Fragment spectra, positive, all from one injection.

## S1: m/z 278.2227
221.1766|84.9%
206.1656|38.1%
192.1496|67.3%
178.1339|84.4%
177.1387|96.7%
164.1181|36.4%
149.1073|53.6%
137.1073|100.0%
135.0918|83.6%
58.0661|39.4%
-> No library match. No formula scored well. Low-mass fragments fit 149.1073 C9H13N2+, 137.1073 C8H13N2+, 58.0661 C3H8N+. The spectrum may be mixed. Retention 216 s. CE 40.

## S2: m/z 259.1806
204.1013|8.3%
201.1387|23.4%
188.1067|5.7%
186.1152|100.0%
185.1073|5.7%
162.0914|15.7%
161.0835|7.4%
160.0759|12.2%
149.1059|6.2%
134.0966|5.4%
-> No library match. No formula scored well. The spectrum may be mixed. Retention 165 s. CE 40.

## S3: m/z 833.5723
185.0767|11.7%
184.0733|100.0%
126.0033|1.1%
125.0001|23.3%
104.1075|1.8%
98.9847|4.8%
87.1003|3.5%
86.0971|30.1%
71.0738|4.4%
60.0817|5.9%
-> Best ion formula, uncertain: C44H83NO11P+. Class: Glycerophospholipids. What was isolated is the M+1 isotope of that ion. The spectrum may be mixed. Retention 356 s. CE 40.

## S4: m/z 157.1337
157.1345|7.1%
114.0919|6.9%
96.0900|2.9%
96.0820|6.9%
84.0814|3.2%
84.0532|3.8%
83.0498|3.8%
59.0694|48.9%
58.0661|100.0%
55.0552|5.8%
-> Ion C8H17N2O+, likely [M+H]+ of C8H16N2O; structure open. The spectrum may be mixed. Retention 350 s. CE 40.
Peak formulas, by exact mass: 55.0552 = C4H7+; 58.0661 = C3H8N+ (loss of C5H9NO); 96.0820 = C6H10N+ (loss of C2H7NO); 114.0919 = C6H12NO+ (loss of C2H5N); 157.1345 = C8H17N2O+ precursor

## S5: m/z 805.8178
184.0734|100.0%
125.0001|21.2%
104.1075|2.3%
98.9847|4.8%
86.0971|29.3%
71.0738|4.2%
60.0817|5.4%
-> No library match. No formula scored well. Low-mass fragments fit 86.0971 C5H12N+, 60.0817 C3H10N+. Retention 350 s. CE 40.

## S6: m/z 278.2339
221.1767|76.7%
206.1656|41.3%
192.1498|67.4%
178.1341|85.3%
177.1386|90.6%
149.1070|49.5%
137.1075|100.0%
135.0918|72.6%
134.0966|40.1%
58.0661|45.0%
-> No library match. Candidate ion formulas, none certain: C15H28N5+ 0.38. Low-mass fragments fit 137.1075 C8H13N2+, 58.0661 C3H8N+. The spectrum may be mixed. Retention 90 s. CE 40.

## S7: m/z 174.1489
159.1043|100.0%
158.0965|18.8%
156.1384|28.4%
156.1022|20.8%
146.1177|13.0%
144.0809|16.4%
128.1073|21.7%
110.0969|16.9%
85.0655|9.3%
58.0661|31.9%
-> Ion C9H20NO2+, likely [M+H]+ of C9H19NO2; structure open. The spectrum may be mixed. Retention 299 s. CE 40.

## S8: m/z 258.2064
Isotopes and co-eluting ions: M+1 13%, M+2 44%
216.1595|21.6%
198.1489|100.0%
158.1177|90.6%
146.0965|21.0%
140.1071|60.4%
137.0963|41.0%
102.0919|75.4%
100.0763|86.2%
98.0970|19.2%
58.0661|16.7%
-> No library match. Candidate ion formulas, none certain: C14H28NO3+ 0.80. If right, neutral C14H27NO3, [M+H]+. If C14H28NO3+: fragments: 216.1595 C11H22NO3+, 198.1489 C11H20NO2+, 158.1177 C8H16NO2+, 140.1071 C8H14NO+, 137.0963 C9H13O+, 102.0919 C5H12NO+, 100.0763 C5H10NO+, 98.0970 C6H12N+, 58.0661 C3H8N+. Losses from the precursor: C3H6 to 216.1595. Retention 359 s. CE 40.

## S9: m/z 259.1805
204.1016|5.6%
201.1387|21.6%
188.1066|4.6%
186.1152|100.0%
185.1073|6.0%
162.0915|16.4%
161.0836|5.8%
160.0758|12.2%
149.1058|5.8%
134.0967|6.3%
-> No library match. No formula scored well. The spectrum may be mixed. Retention 199 s. CE 40.

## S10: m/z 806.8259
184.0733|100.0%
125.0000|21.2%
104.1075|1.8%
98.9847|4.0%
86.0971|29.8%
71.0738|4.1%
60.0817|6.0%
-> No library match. No formula scored well. Low-mass fragments fit 86.0971 C5H12N+, 60.0817 C3H10N+. The spectrum may be mixed. Retention 352 s. CE 40.

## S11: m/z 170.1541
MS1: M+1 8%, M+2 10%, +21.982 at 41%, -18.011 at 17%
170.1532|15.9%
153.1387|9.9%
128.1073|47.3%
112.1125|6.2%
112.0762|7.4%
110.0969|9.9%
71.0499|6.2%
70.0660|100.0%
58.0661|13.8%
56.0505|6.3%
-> Ion C10H20NO+, likely [M+H]+ of C10H19NO; structure open. Retention 80 s. CE 40.
Peak formulas, by exact mass: 56.0505 = C3H6N+; 58.0661 = C3H8N+; 70.0660 = C4H8N+; 71.0499 = C4H7O+ (loss of C6H13N); 110.0969 = C7H12N+ (loss of C3H8O); 112.0762 = C6H10NO+ (loss of C4H10); 112.1125 = C7H14N+ (loss of C3H6O); 128.1073 = C7H14NO+ (loss of C3H6); 170.1532 = C10H20NO+ precursor

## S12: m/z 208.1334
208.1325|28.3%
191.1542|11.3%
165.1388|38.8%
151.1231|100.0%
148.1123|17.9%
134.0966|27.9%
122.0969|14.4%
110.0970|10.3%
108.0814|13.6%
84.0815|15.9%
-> Best ion formula, uncertain: C12H18NO2+. The call may need more than this one scan. The spectrum may be mixed. Retention 168 s. CE 40.

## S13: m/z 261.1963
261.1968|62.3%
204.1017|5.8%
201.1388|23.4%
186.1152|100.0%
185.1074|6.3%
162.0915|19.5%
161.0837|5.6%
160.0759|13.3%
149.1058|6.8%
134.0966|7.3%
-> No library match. No formula scored well. The spectrum may be mixed. Retention 370 s. CE 40.

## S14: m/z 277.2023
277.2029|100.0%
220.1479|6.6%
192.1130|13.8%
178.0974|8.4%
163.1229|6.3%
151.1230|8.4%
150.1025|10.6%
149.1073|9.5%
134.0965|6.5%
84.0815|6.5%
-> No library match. No formula scored well. Low-mass fragments fit 151.1230 C9H15N2+, 149.1073 C9H13N2+, 84.0815 C5H10N+. Possible markers: 84.0815 (lysine or pipecolate immonium). The spectrum may be mixed. Retention 90 s. CE 40.

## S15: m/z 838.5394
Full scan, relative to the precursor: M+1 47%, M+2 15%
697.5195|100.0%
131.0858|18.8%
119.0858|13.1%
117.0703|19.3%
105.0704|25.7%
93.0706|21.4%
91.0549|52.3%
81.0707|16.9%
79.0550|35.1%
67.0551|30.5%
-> Composition C49H77NO8P+; not identified further. Class: Glycerophospholipids. Retention 305 s. CE 40.
Peak formulas, by exact mass: 67.0551 = C5H7+; 79.0550 = C6H7+; 81.0707 = C6H9+; 91.0549 = C7H7+; 93.0706 = C7H9+; 105.0704 = C8H9+; 117.0703 = C9H9+; 119.0858 = C9H11+; 131.0858 = C10H11+

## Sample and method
Source: Mus musculus
Acquired on: Thermo Q Exactive Plus Orbitrap
Material: heart
Genotype: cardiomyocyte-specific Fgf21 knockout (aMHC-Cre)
Treatment: transverse aortic constriction
Time: 8 weeks post-surgery
Method: positive ion mode, reversed phase C18
Sample metadata: surgery: TAC
Data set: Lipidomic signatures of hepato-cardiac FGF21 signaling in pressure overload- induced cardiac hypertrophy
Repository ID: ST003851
